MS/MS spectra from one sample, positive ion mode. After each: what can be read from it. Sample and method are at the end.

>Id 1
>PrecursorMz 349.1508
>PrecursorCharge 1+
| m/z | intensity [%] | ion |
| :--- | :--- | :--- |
| 142.086 | 37 | C7H12NO2+ |
| 149.074 | 6 |  |
| 190.061 | 25 | C9H8N3O2+ (C7H13NO3 lost) |
| 200.046 | 72 | C10H6N3O2+ (C6H15NO3 lost) |
| 208.072 | 22 | C9H10N3O3+ (C7H11NO2 lost) |
| 218.056 | 26 | C10H8N3O3+ (C6H13NO2 lost) |
| 219.116 | 28 |  |
| 236.067 | 23 | C10H10N3O4+ (C6H11NO lost) |
| 285.135 | 65 | C15H17N4O2+ (CH2O2 + H2O lost) |
| 303.145 | 54 | C15H19N4O3+ (CH2O2 lost) |
| 331.139 | 100 |  |
| 331.169 | 9 |  |
| 349.150 | 46 | precursor |
Interpretation: Tentative composition C16H21N4O5+. Observed at 242 s.

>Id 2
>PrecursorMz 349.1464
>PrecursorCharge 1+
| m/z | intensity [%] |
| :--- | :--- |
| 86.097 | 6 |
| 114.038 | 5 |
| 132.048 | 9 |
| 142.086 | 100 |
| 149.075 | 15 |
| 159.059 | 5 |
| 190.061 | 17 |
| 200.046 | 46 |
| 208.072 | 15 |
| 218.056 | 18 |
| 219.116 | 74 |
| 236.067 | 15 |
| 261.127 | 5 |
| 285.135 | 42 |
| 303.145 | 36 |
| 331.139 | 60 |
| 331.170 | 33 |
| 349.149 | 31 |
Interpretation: Low-mass fragments fit 142.086 C7H12NO2+, 86.097 C5H12N+. Observed at 244 s.

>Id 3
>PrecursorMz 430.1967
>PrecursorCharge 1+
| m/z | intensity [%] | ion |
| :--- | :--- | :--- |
| 86.097 | 6 | C5H12N+ |
| 120.081 | 6 | C8H10N+ |
| 137.071 | 5 | C7H9N2O+ |
| 168.066 | 8 | C8H10NO3+ |
| 170.081 | 6 | C8H12NO3+ |
| 193.134 | 27 | C11H17N2O+ |
| 221.129 | 24 | C12H17N2O2+ |
| 236.140 | 5 | C12H18N3O2+ (C10H10O4 lost) |
| 237.123 | 100 | C12H17N2O3+ (C10H11NO3 lost) |
| 243.113 | 10 | C14H15N2O2+ (C8H13NO4 lost) |
| 249.124 | 5 | C13H17N2O3+ (C9H11NO3 lost) |
| 271.105 | 15 | C12H17NO6+• |
| 287.139 | 10 | C16H19N2O3+ (C6H9NO3 lost) |
| 331.130 | 4 | C17H19N2O5+ (C5H9NO lost) |
| 332.172 | 7 |  |
| 333.145 | 13 | C17H21N2O5+ (C5H7NO lost) |
| 384.191 | 5 | C21H26N3O4+ (CH2O2 lost) |
| 430.196 | 81 | precursor |
Interpretation: Tentative composition C22H28N3O6+. A better scan would help confirm this. Observed at 248 s.

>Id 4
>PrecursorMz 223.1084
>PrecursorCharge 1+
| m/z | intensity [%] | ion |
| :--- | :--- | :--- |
| 82.066 | 8 | C5H8N+ (C6H7NO3 lost) |
| 84.081 | 8 | C5H10N+ (C6H5NO3 lost) |
| 85.065 | 5 | C5H9O+ (C6H6N2O2 lost) |
| 86.061 | 5 | C4H8NO+ (C7H7NO2 lost) |
| 94.029 | 39 | C5H4NO+ (C6H11NO2 lost) |
| 95.050 | 5 | C6H7O+ (C5H8N2O2 lost) |
| 110.060 | 9 | C6H8NO+ (C5H7NO2 lost) |
| 111.056 | 6 | C5H7N2O+ (C6H8O2 lost) |
| 112.040 | 6 | C5H6NO2+ (C6H9NO lost) |
| 114.055 | 5 | C5H8NO2+ (C6H7NO lost) |
| 120.081 | 20 | C8H10N+ (C3H5NO3 lost) |
| 122.084 | 4 |  |
| 123.092 | 53 | C7H11N2+ (C4H4O3 lost) |
| 130.050 | 29 | C5H8NO3+ (C6H7N lost) |
| 130.086 | 22 | C6H12NO2+ (C5H3NO lost) |
| 135.092 | 6 | C8H11N2+ (C3H4O3 lost) |
| 137.107 | 8 | C8H13N2+ (C3H2O3 lost) |
| 138.055 | 7 | C7H8NO2+ (C4H7NO lost) |
| 139.087 | 8 | C7H11N2O+ (C4H4O2 lost) |
| 152.107 | 10 | C9H14NO+ (C2HNO2 lost) |
| 159.044 | 13 | C10H7O2+ (CH8N2O lost) |
| 163.050 | 10 | C8H7N2O2+ (C3H8O lost) |
| 164.034 | 30 | C8H6NO3+ (C3H9N lost) |
| 167.118 | 10 | C9H15N2O+ (C2O2 lost) |
| 177.105 | 4 |  |
| 177.139 | 100 |  |
| 180.102 | 12 | C10H14NO2+ (HNCO lost) |
| 191.082 | 15 | C10H11N2O2+ (CH4O lost) |
| 195.113 | 80 | C10H15N2O2+ (CO lost) |
| 195.149 | 12 |  |
| 205.098 | 7 | C11H13N2O2+ (H2O lost) |
| 205.134 | 35 |  |
| 206.081 | 4 | C11H12NO3+ (NH3 lost) |
| 223.109 | 45 | precursor |
Interpretation: Tentative composition C11H15N2O3+. A better scan would help confirm this. Observed at 250 s.

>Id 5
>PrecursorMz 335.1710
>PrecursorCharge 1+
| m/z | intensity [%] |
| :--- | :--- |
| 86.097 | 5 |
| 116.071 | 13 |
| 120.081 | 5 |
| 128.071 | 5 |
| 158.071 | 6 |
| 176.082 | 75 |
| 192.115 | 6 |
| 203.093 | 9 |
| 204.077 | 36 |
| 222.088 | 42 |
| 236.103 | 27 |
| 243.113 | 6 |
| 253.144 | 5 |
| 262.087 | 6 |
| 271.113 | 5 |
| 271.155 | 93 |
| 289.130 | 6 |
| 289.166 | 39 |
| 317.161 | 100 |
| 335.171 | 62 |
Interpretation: Formula candidates: C16H23N4O4+ (score 0.72, explains 94%). If right, neutral C16H22N4O4, [M+H]+. Under C16H23N4O4+: fragment formulas: 317.161 C16H21N4O3+, 289.166 C15H21N4O2+, 289.130 C14H17N4O3+, 271.155 C15H19N4O+, 243.113 C14H15N2O2+, 236.103 C11H14N3O3+, 222.088 C10H12N3O3+, 204.077 C10H10N3O2+, 203.093 C10H11N4O+, 176.082 C9H10N3O+, 158.071 C9H8N3+, 128.071 C6H10NO2+, 120.081 C8H10N+, 116.071 C5H10NO2+, 86.097 C5H12N+. Mass differences fit H2O to 317.161, CH2O2 to 289.166, CH2O2 + H2O to 271.155. Observed at 250 s.

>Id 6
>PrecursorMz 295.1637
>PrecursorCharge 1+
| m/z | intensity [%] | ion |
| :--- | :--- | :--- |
| 86.097 | 7 | C5H12N+ |
| 104.071 | 6 | C4H10NO2+ (C9H14NNaO2 lost) |
| 120.081 | 14 | C8H10N+ (C5H14NNaO4 lost) |
| 136.076 | 9 | C8H10NO+ (C5H14NNaO3 lost) |
| 138.092 | 2 | C8H12NO+ (C5H12NNaO3 lost) |
| 140.068 | 2 | C5H11NNaO2+ (C8H13NO2 lost) |
| 154.085 | 2 | C6H13NNaO2+ (C7H11NO2 lost) |
| 164.071 | 2 |  |
| 166.086 | 8 | C9H12NO2+ (C4H12NNaO2 lost) |
| 178.086 | 2 | C10H12NO2+ (C3H12NNaO2 lost) |
| 182.079 | 38 | C7H13NNaO3+ (C6H11NO lost) |
| 196.095 | 11 | C8H15NNaO3+ (C5H9NO lost) |
| 231.113 | 3 |  |
| 231.149 | 3 |  |
| 245.092 | 2 |  |
| 249.122 | 7 | C11H18N2NaO3+ (C2H6O lost) |
| 249.163 | 3 |  |
| 249.196 | 2 |  |
| 250.119 | 2 |  |
| 250.144 | 2 |  |
| 254.079 | 17 |  |
| 263.101 | 10 |  |
| 277.154 | 7 |  |
| 277.191 | 3 |  |
| 295.163 | 100 | precursor |
Interpretation: C13H24N2NaO4+; most likely C13H24N2O4 as [M+Na]+. No structure assigned. Observed at 251 s.

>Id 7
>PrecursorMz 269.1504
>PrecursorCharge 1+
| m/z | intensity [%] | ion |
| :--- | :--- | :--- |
| 84.045 | 7 | C4H6NO+ (C9H15NO3 lost) |
| 86.097 | 68 | C5H12N+ (C8H9NO4 lost) |
| 87.100 | 20 |  |
| 90.056 | 7 | C3H8NO2+ (C10H13NO2 lost) |
| 96.045 | 24 | C5H6NO+ (C8H15NO3 lost) |
| 98.061 | 18 | C5H8NO+ (C8H13NO3 lost) |
| 110.060 | 4 | C6H8NO+ (C7H13NO3 lost) |
| 124.040 | 6 | C6H6NO2+ (C7H15NO2 lost) |
| 128.071 | 13 | C6H10NO2+ (C7H11NO2 lost) |
| 152.107 | 70 | C9H14NO+ (C4H7NO3 lost) |
| 155.163 | 6 |  |
| 156.066 | 100 | C7H10NO3+ (C6H11NO lost) |
| 180.102 | 6 | C10H14NO2+ (C3H7NO2 lost) |
| 182.154 | 6 | C11H20NO+ (C2HNO3 lost) |
| 183.158 | 19 |  |
| 200.184 | 8 |  |
| 227.175 | 18 |  |
| 228.142 | 5 |  |
| 228.179 | 94 |  |
| 269.150 | 20 | precursor |
Interpretation: Tentative composition C13H21N2O4+. A better scan would help confirm this. Observed at 251 s.

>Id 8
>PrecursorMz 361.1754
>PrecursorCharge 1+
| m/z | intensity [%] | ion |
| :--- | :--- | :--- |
| 86.097 | 30 | C5H12N+ |
| 116.071 | 4 | C5H10NO2+ |
| 121.065 | 6 | C8H9O+ |
| 132.102 | 5 | C6H14NO2+ |
| 136.076 | 8 | C8H10NO+ |
| 152.107 | 20 | C9H14NO+ |
| 168.102 | 6 | C9H14NO2+ (C10H11NO3 lost) |
| 186.091 | 5 | C12H12NO+ (C7H13NO4 lost) |
| 202.087 | 100 | C12H12NO2+ (C7H13NO3 lost) |
| 216.102 | 9 | C13H14NO2+ (C6H11NO3 lost) |
| 230.118 | 4 | C14H16NO2+ (C5H9NO3 lost) |
| 315.170 | 12 | C18H23N2O3+ (CH2O2 lost) |
| 344.185 | 8 |  |
| 361.175 | 12 | precursor |
Interpretation: Tentative composition C19H25N2O5+. Observed at 253 s.

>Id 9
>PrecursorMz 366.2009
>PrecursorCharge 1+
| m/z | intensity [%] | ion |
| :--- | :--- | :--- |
| 140.032 | 10 | C4H7NNaO3+ |
| 207.111 | 4 | C9H16N2NaO2+ (C7H13NO3 lost) |
| 235.106 | 2 | C10H16N2NaO3+ (C6H13NO2 lost) |
| 253.116 | 47 | C10H18N2NaO4+ (C6H11NO lost) |
| 366.201 | 100 | precursor |
Interpretation: C16H29N3NaO5+; most likely C16H29N3O5 as [M+Na]+. No structure assigned. Observed at 254 s.

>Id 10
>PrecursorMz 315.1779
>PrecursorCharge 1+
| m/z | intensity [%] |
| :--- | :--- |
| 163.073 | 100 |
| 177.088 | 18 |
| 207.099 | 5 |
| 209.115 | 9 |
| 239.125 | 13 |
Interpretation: Unknown. Observed at 255 s.

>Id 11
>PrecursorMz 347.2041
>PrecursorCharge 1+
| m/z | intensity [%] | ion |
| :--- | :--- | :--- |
| 163.073 | 100 |  |
| 177.088 | 17 |  |
| 207.099 | 8 | C7H15N2O5+ (C6H12N4 lost) |
| 209.114 | 10 | C7H17N2O5+ (C6H10N4 lost) |
| 239.125 | 43 |  |
Interpretation: Tentatively COCNc1nc(N(COC)COC)nc(N(COC)COC)n1 (C13H26N6O5, [M+H]+). Likely class: Triazines. Observed at 255 s.
Chance of each structure for C13H26N6O5 [M+H]+: COCNc1nc(N(COC)COC)nc(N(COC)COC)n1 69%; other 31%

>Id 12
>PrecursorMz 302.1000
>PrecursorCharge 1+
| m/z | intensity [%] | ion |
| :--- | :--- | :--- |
| 84.082 | 5 | C5H10N+ |
| 86.061 | 7 | C4H8NO+ |
| 86.097 | 65 | C5H12N+ |
| 114.055 | 3 | C5H8NO2+ (C9H9NaO3 lost) |
| 117.070 | 26 | C9H9+ (C5H8NNaO5 lost) |
| 118.087 | 15 | C5H12NO2+ (C9H5NaO3 lost) |
| 120.081 | 42 | C8H10N+ (C6H7NaO5 lost) |
| 126.092 | 10 | C7H12NO+ (C7H5NaO4 lost) |
| 127.095 | 7 |  |
| 132.102 | 23 | C6H14NO2+ (C8H3NaO3 lost) |
| 136.076 | 5 | C8H10NO+ (C6H7NaO4 lost) |
| 139.050 | 7 |  |
| 142.032 | 7 |  |
| 143.036 | 5 |  |
| 143.082 | 18 |  |
| 145.065 | 4 | C10H9O+ (C4H8NNaO4 lost) |
| 155.032 | 26 | C5H8NaO4+ (C9H9NO lost) |
| 157.097 | 8 |  |
| 159.044 | 5 | C10H7O2+ (C4H10NNaO3 lost) |
| 163.073 | 7 | C8H12NaO2+ (C6H5NO3 lost) |
| 164.078 | 5 |  |
| 165.091 | 17 | C10H13O2+ (C4H4NNaO3 lost) |
| 170.027 | 3 |  |
| 171.031 | 4 |  |
| 173.060 | 31 | C11H9O2+ (C3H8NNaO3 lost) |
| 202.084 | 11 | C10H13NNaO2+ (C4H4O3 lost) |
| 215.118 | 5 |  |
| 216.138 | 4 |  |
| 225.112 | 4 | C12H17O4+ (C2NNaO lost) |
| 233.165 | 5 |  |
| 242.102 | 6 | C11H16NO5+ (C3HNa lost) |
| 252.159 | 6 |  |
| 256.108 | 14 |  |
| 261.123 | 45 |  |
| 261.159 | 23 |  |
| 302.100 | 100 | precursor |
Interpretation: C14H17NNaO5+; most likely C14H17NO5 as [M+Na]+. No structure assigned. Another ion of the same compound would help confirm this. Observed at 257 s.

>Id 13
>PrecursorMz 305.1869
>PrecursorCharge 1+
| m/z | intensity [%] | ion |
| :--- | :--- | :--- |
| 86.097 | 6 | C5H12N+ |
| 98.061 | 58 | C5H8NO+ |
| 102.055 | 8 | C4H8NO2+ |
| 112.076 | 6 | C6H10NO+ (C11H15NO2 lost) |
| 112.112 | 21 | C7H14N+ (C10H11NO3 lost) |
| 120.081 | 28 | C8H10N+ (C9H15NO3 lost) |
| 126.055 | 34 | C6H8NO2+ (C11H17NO lost) |
| 130.123 | 4 | C7H16NO+ (C10H9NO2 lost) |
| 140.071 | 4 | C7H10NO2+ (C10H15NO lost) |
| 146.097 | 10 | C10H12N+ (C7H13NO3 lost) |
| 158.118 | 100 | C8H16NO2+ (C9H9NO lost) |
| 245.129 | 16 | C14H17N2O2+ (C3H8O lost) |
| 305.186 | 12 | precursor |
Interpretation: Ion formula C17H25N2O3+; adduct and structure open. Likely class: Carboxylic acids and derivatives. A better scan would help confirm this. Observed at 257 s.
Chance of each structure for C17H24N2O3 [M+H]+: CC(C)CC(NC(C)C(=O)N1CCc2ccccc21)C(=O)O (in silico) 6%; Ethylaminobenzylmethylcarbonyl group, CCCCC(C(=O)O)N1CCNC(Cc2ccccc2)C1=O 6%; other 88%

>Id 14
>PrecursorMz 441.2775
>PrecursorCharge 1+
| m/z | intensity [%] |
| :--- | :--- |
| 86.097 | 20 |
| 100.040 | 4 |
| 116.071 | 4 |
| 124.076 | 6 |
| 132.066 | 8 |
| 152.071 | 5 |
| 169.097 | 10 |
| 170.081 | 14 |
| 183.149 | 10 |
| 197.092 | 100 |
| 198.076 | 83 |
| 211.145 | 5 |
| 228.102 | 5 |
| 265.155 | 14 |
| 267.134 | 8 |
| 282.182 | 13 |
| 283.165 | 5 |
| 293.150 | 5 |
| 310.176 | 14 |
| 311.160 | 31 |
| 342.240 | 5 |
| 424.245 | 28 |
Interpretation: Low-mass fragments fit 132.066 C5H10NO3+, 124.076 C7H10NO+, 86.097 C5H12N+. Possible markers: 86.097 (leucine or isoleucine immonium). Observed at 260 s.

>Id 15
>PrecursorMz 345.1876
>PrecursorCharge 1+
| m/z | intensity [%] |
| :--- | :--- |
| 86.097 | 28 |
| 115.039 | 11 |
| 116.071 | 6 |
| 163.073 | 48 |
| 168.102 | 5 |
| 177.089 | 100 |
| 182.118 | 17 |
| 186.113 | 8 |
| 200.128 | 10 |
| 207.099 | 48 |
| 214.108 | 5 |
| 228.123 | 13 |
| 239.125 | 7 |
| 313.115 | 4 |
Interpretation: Low-mass fragments fit 116.071 C5H10NO2+, 115.039 C5H7O3+, 86.097 C5H12N+. Possible markers: 86.097 (leucine or isoleucine immonium). Observed at 260 s.

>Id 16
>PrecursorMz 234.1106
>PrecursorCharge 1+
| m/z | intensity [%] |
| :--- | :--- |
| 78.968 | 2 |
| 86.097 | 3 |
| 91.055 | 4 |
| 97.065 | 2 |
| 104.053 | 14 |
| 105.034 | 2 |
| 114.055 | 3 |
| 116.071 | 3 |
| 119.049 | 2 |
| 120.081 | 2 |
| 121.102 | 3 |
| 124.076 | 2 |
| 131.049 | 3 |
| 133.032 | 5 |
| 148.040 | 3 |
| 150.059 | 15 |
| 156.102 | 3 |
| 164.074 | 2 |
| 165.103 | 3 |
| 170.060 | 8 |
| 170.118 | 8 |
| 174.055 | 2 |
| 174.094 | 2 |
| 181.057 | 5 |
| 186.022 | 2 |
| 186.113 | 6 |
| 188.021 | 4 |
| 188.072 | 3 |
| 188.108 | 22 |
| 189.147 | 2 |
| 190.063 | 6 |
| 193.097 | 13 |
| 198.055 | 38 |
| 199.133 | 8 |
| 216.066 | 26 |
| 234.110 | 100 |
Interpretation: Tentative composition C11H17NNaO3+. Another ion of the same compound would help confirm this. Observed at 260 s.

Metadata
Species: Alteromonas
Mass spectrometer: Q Exactive
Sample metadata: extract: PPL SPE, acidified to pH 2; genotype: wild type; medium: iron-supplemented medium
Title: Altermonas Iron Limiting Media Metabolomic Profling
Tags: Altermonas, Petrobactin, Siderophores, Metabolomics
